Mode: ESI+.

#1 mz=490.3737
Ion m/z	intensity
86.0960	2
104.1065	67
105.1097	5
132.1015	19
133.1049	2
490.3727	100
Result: [M+H]+ of C26H51NO7; probably LDGCC 16:0, CCCCCCCCCCCCCCCC(=O)OCC(O)COC(OCC[N+](C)(C)C)C(=O)[O-] or a near isomer. Eluted at 553 s.
Peaks:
490.3727 C26H52NO7+ (precursor)
132.1015 C6H14NO2+
104.1065 C5H14NO+
Ranked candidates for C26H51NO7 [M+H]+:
LDGCC 16:0, CCCCCCCCCCCCCCCC(=O)OCC(O)COC(OCC[N+](C)(C)C)C(=O)[O-]: 0.84
other: 0.16

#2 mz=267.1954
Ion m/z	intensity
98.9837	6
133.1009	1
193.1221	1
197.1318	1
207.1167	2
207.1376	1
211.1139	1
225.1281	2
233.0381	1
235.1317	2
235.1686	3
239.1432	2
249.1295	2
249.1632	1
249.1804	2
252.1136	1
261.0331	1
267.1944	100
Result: Best ion formula, uncertain: C16H27O3+. Eluted at 554 s.

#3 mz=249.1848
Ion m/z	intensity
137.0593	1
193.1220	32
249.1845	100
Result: Likely formula C16H24O2 ([M+H]+, ion C16H25O2+). Eluted at 564 s.
Peaks:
249.1845 C16H25O2+ (precursor)
193.1220 C12H17O2+ (loss of C4H8)
Ranked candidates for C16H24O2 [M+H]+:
3',5'-Bis(tert-butyl)-4'-hydroxyacetophenone, CC(=O)c1cc(C(C)(C)C)c(O)c(C(C)(C)C)c1: 0.33
other: 0.67

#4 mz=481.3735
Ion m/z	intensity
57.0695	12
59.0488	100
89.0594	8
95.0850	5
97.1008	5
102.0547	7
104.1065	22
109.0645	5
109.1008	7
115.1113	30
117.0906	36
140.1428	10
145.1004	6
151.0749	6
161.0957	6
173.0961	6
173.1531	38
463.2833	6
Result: Likely formula C25H52O8 ([M+H]+, ion C25H53O8+). Likely class: Organooxygen compounds. Eluted at 572 s.
Peaks:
173.1531 C10H21O2+
173.0961 C12H13O+
161.0957 C11H13O+
151.0749 C9H11O2+
145.1004 C11H13+
117.0906 C6H13O2+
115.1113 C7H15O+
109.1008 C8H13+
109.0645 C7H9O+
97.1008 C7H13+
95.0850 C7H11+
89.0594 C4H9O2+
59.0488 C3H7O+
57.0695 C4H9+

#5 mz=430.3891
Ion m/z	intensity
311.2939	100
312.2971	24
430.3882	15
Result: [M]+ of C25H52NO4; a weak lead is bis(2-hydroxyethyl)-methyl-(2-octadecanoyloxyethyl)azanium, CCCCCCCCCCCCCCCCCC(=O)OCC[N+](C)(CCO)CCO or something close to it. Eluted at 576 s.
Peaks:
430.3882 C25H52NO4+ (precursor)
311.2939 C20H39O2+ (loss of C5H13NO2)
Ranked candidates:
bis(2-hydroxyethyl)-methyl-(2-octadecanoyloxyethyl)azanium, CCCCCCCCCCCCCCCCCC(=O)OCC[N+](C)(CCO)CCO as [M]+: 0.62
2-(2-prop-2-enoxyethoxy)ethyl octadecanoate, C=CCOCCOCCOC(=O)CCCCCCCCCCCCCCCCC as [M+NH4]+: 0.04
2-[2-[2-(methylamino)ethoxy]ethoxy]ethyl octadecanoate, CCCCCCCCCCCCCCCCCC(=O)OCCOCCOCCNC as [M+H]+: 0.03
other: 0.31

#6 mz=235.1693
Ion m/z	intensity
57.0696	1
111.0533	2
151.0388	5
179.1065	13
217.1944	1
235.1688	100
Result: Likely formula C15H22O2 ([M+H]+, ion C15H23O2+). Eluted at 577 s.
Peaks:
235.1688 C15H23O2+ (precursor)
179.1065 C11H15O2+ (loss of C4H8)
57.0696 C4H9+ (loss of C11H14O2)
Ranked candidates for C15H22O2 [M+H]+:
butyl 4-tert-butylbenzoate, CCCCOC(=O)c1ccc(C(C)(C)C)cc1: 0.14
butan-2-yl 4-tert-butylbenzoate, CCC(C)OC(=O)c1ccc(C(C)(C)C)cc1: 0.08
other: 0.78

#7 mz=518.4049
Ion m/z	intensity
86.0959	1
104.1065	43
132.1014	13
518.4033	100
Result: [M+H]+ of C28H55NO7; a weak lead is LDGCC 18:0, CCCCCCCCCCCCCCCCCC(=O)OCC(O)COC(OCC[N+](C)(C)C)C(=O)[O-] or something close to it. Eluted at 580 s.
Peaks:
518.4033 C28H56NO7+ (precursor)
132.1014 C6H14NO2+
104.1065 C5H14NO+
Ranked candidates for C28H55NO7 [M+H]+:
LDGCC 18:0, CCCCCCCCCCCCCCCCCC(=O)OCC(O)COC(OCC[N+](C)(C)C)C(=O)[O-]: 0.61
other: 0.39

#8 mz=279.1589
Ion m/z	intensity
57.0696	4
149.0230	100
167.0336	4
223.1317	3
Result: [M+H]+ of C16H22O4; a weak lead is Dibutyl phthalate, CCCCOC(=O)c1ccccc1C(=O)OCCCC or something close to it. Likely class: Benzene and substituted derivatives. Eluted at 581 s.
Peaks:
149.0230 C8H5O3+ (loss of C8H18O)
Ranked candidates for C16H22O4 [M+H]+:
Dibutyl phthalate, CCCCOC(=O)c1ccccc1C(=O)OCCCC: 0.50
Diisobutyl phthalate, CC(C)COC(=O)c1ccccc1C(=O)OCC(C)C: 0.17
other: 0.33

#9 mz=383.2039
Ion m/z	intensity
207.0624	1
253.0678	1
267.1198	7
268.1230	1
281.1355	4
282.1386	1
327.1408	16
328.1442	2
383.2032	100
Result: [M+Na]+ of C18H32O7, probably Tributyl citrate, CCCCOC(=O)CC(O)(CC(=O)OCCCC)C(=O)OCCCC. Likely class: Carboxylic acids and derivatives. Eluted at 582 s.
Peaks:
383.2032 C18H32NaO7+ (precursor)
327.1408 C14H24NaO7+ (loss of C4H8)
281.1355 C13H22NaO5+ (loss of C5H10O2)
267.1198 C12H20NaO5+ (loss of C6H12O2)
Ranked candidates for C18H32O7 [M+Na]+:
Tributyl citrate, CCCCOC(=O)CC(O)(CC(=O)OCCCC)C(=O)OCCCC: 0.86
tris(2-methylpropyl) 2-hydroxypropane-1,2,3-tricarboxylate, CC(C)COC(=O)CC(O)(CC(=O)OCC(C)C)C(=O)OCC(C)C: 0.06
other: 0.08

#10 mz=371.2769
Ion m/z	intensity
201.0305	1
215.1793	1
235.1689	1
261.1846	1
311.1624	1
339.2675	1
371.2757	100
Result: Composition C19H40NaO5+; not identified further. This ion alone may not settle the call. Eluted at 589 s.

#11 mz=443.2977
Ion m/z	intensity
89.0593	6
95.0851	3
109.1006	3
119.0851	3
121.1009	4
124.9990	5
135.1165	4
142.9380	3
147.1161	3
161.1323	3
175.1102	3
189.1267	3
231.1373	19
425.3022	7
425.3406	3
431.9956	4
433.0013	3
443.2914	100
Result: By mass alone: 161.1323 C12H17+, 147.1161 C11H15+, 135.1165 C10H15+, 121.1009 C9H13+, 119.0851 C9H11+, 109.1006 C8H13+, 95.0851 C7H11+, 89.0593 C4H9O2+. No confident formula. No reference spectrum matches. Eluted at 591 s.

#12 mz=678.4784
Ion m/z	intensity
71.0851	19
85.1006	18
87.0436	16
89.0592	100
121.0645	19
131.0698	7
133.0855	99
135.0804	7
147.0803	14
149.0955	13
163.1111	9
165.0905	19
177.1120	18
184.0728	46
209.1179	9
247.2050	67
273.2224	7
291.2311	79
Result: Ranked ion formulas (unconfirmed): C35H68NO11+ 0.67. If right, neutral C35H64O11, [M+NH4]+. Assuming C35H68NO11+: main product ions: 291.2311 C19H31O2+, 247.2050 C17H27O+, 177.1120 C8H17O4+, 165.0905 C10H13O2+, 163.1111 C11H15O+, 149.0955 C10H13O+, 147.0803 C10H11O+, 135.0804 C9H11O+, 133.0855 C6H13O3+, 131.0698 C6H11O3+, 121.0645 C8H9O+, 89.0592 C4H9O2+, 87.0436 C4H7O2+, 85.1006 C6H13+, 71.0851 C5H11+. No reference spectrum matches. Eluted at 592 s.

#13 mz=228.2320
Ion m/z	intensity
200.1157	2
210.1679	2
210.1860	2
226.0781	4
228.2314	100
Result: Composition C14H30NO+; not identified further. A better scan would help confirm this. Eluted at 592 s.

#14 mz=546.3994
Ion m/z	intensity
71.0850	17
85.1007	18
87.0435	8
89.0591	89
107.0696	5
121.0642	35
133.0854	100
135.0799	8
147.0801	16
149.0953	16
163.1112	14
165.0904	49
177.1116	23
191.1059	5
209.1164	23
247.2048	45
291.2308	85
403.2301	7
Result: [M+NH4]+ of C29H52O8; a weak lead is CCCCCCCCCc1ccc(OCCOCCOCCOCCOCCOCCOCCO)cc1 or something close to it. Likely class: Benzene and substituted derivatives. Eluted at 596 s.
Peaks:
403.2301 C20H35O8+ (loss of C9H21N)
291.2308 C19H31O2+
247.2048 C17H27O+
209.1164 C12H17O3+
191.1059 C12H15O2+
165.0904 C10H13O2+
163.1112 C11H15O+
149.0953 C10H13O+
147.0801 C10H11O+
135.0799 C9H11O+
121.0642 C8H9O+
107.0696 C4H11O3+
87.0435 C4H7O2+
85.1007 C6H13+
71.0850 C5H11+
Ranked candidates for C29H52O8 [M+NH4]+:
CCCCCCCCCc1ccc(OCCOCCOCCOCCOCCOCCOCCO)cc1: 0.22
CCCCCCC(C)(C)c1ccc(OCCOCCOCCOCCOCCOCCOCCO)cc1: 0.18
other: 0.60

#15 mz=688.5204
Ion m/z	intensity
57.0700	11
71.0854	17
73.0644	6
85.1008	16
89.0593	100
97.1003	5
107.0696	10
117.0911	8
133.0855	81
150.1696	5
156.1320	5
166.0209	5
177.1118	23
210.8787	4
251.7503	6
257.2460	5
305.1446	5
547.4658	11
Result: [M+NH4]+ of C34H70O12; a weak lead is CCCCCCCCCCCCOCCOCCOCCOCCOCCOCCOCCOCCOCCOCCOCCO or something close to it. Likely class: Organooxygen compounds. Eluted at 604 s.
Peaks:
257.2460 C16H33O2+
177.1118 C8H17O4+
133.0855 C6H13O3+
117.0911 C6H13O2+
107.0696 C4H11O3+
97.1003 C7H13+
89.0593 C4H9O2+
85.1008 C6H13+
73.0644 C4H9O+
71.0854 C5H11+
57.0700 C4H9+
Ranked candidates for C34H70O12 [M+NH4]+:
CCCCCCCCCCCCOCCOCCOCCOCCOCCOCCOCCOCCOCCOCCOCCO: 0.54
other: 0.46

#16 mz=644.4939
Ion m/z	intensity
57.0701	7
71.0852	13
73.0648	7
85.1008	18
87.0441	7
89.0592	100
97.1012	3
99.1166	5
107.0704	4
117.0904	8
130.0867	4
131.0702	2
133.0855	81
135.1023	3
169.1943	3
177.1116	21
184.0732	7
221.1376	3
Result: [M+NH4]+ of C32H66O11; a weak lead is CCCCCCCCCCCCOCCOCCOCCOCCOCCOCCOCCOCCOCCOCCO or something close to it. Likely class: Organooxygen compounds. Eluted at 606 s.
Peaks:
177.1116 C8H17O4+
133.0855 C6H13O3+
117.0904 C6H13O2+
107.0704 C4H11O3+
99.1166 C7H15+
89.0592 C4H9O2+
87.0441 C4H7O2+
85.1008 C6H13+
73.0648 C4H9O+
71.0852 C5H11+
57.0701 C4H9+
Ranked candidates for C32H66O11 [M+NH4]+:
CCCCCCCCCCCCOCCOCCOCCOCCOCCOCCOCCOCCOCCOCCO: 0.52
other: 0.48

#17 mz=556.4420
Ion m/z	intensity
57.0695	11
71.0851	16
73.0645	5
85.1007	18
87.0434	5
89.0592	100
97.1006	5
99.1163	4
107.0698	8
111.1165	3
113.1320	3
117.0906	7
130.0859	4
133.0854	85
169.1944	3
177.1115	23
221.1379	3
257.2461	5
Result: [M+NH4]+ of C28H58O9; a weak lead is Octaethylene glycol monododecyl ether, CCCCCCCCCCCCOCCOCCOCCOCCOCCOCCOCCOCCO or something close to it. Likely class: Organooxygen compounds. Eluted at 607 s.
Peaks:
257.2461 C16H33O2+
177.1115 C8H17O4+
133.0854 C6H13O3+
117.0906 C6H13O2+
107.0698 C4H11O3+
97.1006 C7H13+
89.0592 C4H9O2+
87.0434 C4H7O2+
85.1007 C6H13+
73.0645 C4H9O+
71.0851 C5H11+
57.0695 C4H9+
Ranked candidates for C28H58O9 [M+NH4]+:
Octaethylene glycol monododecyl ether, CCCCCCCCCCCCOCCOCCOCCOCCOCCOCCOCCOCCO: 0.57
other: 0.43

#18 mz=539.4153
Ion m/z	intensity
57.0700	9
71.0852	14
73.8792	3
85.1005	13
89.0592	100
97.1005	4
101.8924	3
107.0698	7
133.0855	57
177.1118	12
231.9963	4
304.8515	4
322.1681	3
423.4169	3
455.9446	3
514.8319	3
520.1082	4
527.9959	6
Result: [M+H]+ of C28H58O9; a weak lead is Octaethylene glycol monododecyl ether, CCCCCCCCCCCCOCCOCCOCCOCCOCCOCCOCCOCCO or something close to it. Likely class: Organooxygen compounds. Eluted at 607 s.
Peaks:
177.1118 C8H17O4+
133.0855 C6H13O3+
107.0698 C4H11O3+
97.1005 C7H13+
89.0592 C4H9O2+
85.1005 C6H13+
71.0852 C5H11+
57.0700 C4H9+
Ranked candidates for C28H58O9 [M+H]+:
Octaethylene glycol monododecyl ether, CCCCCCCCCCCCOCCOCCOCCOCCOCCOCCOCCOCCO: 0.69
other: 0.31

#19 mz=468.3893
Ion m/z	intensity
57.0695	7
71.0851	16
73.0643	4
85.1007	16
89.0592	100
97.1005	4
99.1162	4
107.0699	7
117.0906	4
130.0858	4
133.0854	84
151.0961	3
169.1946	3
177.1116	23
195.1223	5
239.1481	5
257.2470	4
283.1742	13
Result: Likely formula C24H50O7 ([M+NH4]+, ion C24H54NO7+). Likely class: Organooxygen compounds. Eluted at 610 s.
Peaks:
283.1742 C12H27O7+ (loss of C12H27N)
239.1481 C10H23O6+
195.1223 C8H19O5+
107.0699 C4H11O3+
85.1007 C6H13+
71.0851 C5H11+
57.0695 C4H9+
Ranked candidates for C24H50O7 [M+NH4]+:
Hexaethylene glycol monododecyl ether, CCCCCCCCCCCCOCCOCCOCCOCCOCCOCCO: 0.38
CCCCCCCCCCC(C)OCCOCCOCCOCCOCCOCCO (in silico): 0.05
other: 0.57

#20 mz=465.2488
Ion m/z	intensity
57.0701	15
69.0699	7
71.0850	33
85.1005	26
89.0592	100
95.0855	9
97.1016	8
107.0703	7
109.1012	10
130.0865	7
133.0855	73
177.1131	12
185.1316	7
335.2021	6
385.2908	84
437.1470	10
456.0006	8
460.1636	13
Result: Precursor loses SO3 to 385.2908. By mass alone: 133.0855 C6H13O3+, 109.1012 C8H13+, 107.0703 C4H11O3+, 95.0855 C7H11+, 89.0592 C4H9O2+, 85.1005 C6H13+, 71.0850 C5H11+, 69.0699 C5H9+, 57.0701 C4H9+. Ranked ion formulas (unconfirmed): C20H42NaO8S+ 0.11. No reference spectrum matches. Eluted at 614 s.

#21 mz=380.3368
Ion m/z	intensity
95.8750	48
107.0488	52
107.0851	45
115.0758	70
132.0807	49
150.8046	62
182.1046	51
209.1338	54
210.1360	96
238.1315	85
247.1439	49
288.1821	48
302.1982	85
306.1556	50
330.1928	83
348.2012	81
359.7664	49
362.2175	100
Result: Best ion formula, uncertain: C20H46NO5+. This ion alone may not settle the call. Eluted at 615 s.

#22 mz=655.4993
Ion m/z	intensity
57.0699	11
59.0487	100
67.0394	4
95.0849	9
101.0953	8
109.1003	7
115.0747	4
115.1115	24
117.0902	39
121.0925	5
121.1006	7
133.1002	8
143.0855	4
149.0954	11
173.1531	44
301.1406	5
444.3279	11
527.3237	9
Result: Likely formula C34H70O11 ([M+H]+, ion C34H71O11+). Likely class: Organooxygen compounds. Eluted at 618 s.
Peaks:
173.1531 C10H21O2+
149.0954 C10H13O+
143.0855 C11H11+
133.1002 C10H13+
121.1006 C9H13+
117.0902 C6H13O2+
115.1115 C7H15O+
115.0747 C6H11O2+
109.1003 C8H13+
101.0953 C6H13O+
95.0849 C7H11+
59.0487 C3H7O+
57.0699 C4H9+
Ranked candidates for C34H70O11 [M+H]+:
CCCCOC(C)COC(C)COC(C)COC(C)COC(C)COC(C)COC(C)COC(C)COC(C)COC(C)CO: 0.26
CCCCOCC(C)OCC(C)OCC(C)OCC(C)OCC(C)OCC(C)OCC(C)OCC(C)OCC(C)OCC(C)O (in silico): 0.08
other: 0.66

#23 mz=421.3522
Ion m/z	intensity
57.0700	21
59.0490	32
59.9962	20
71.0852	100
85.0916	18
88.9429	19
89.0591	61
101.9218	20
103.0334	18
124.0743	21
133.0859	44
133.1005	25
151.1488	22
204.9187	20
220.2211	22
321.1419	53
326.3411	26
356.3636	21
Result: Best ion formula, uncertain: C23H49O6+. Eluted at 622 s.

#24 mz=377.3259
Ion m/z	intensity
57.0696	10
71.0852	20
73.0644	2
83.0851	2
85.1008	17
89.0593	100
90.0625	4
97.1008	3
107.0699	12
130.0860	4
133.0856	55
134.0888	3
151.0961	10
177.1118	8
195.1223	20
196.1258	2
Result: [M+H]+ of C21H44O5; a weak lead is 2-[2-[2-(2-tridecoxyethoxy)ethoxy]ethoxy]ethanol, CCCCCCCCCCCCCOCCOCCOCCOCCO or something close to it. Likely class: Organooxygen compounds. Eluted at 627 s.
Peaks:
195.1223 C8H19O5+ (loss of C13H26)
151.0961 C6H15O4+
107.0699 C4H11O3+
85.1008 C6H13+
71.0852 C5H11+
57.0696 C4H9+
Ranked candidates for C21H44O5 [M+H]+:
2-[2-[2-(2-tridecoxyethoxy)ethoxy]ethoxy]ethanol, CCCCCCCCCCCCCOCCOCCOCCOCCO: 0.58
other: 0.42

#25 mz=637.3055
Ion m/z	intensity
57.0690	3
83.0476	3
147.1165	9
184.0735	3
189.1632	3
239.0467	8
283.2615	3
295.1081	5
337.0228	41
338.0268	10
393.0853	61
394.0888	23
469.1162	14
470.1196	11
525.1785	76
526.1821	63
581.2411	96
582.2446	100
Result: Best ion formula, uncertain: C33H51O8P2+. Eluted at 630 s.
Peaks:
581.2411 C29H43O8P2+ (loss of C4H8)
525.1785 C25H35O8P2+ (loss of C8H16)
469.1162 C21H27O8P2+ (loss of C12H24)
393.0853 C15H23O8P2+
337.0228 C11H15O8P2+
295.1081 C15H20O4P+
239.0467 C11H12O4P+
147.1165 C11H15+
Ranked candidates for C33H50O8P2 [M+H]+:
CC(C)(C)c1ccc(OP2(=O)OCC3(CO2)COP(=O)(Oc2ccc(C(C)(C)C)cc2C(C)(C)C)OC3)c(C(C)(C)C)c1: 0.47
other: 0.53

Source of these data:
Source given for the study: environmental samples
Acquired on: LTQ Orbitrap Elite
Preparation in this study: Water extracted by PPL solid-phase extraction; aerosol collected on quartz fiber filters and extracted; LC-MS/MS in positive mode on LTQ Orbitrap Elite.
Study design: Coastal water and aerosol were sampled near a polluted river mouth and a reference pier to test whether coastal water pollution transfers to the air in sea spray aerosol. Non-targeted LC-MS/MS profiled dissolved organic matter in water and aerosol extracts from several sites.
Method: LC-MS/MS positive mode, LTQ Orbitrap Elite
Setting: surf zone
Site: Border Field
Material: seawater or river water
Latitude and longitude as deposited: 32.54 N, 117.13 W
Extract: PPL solid-phase extraction
Data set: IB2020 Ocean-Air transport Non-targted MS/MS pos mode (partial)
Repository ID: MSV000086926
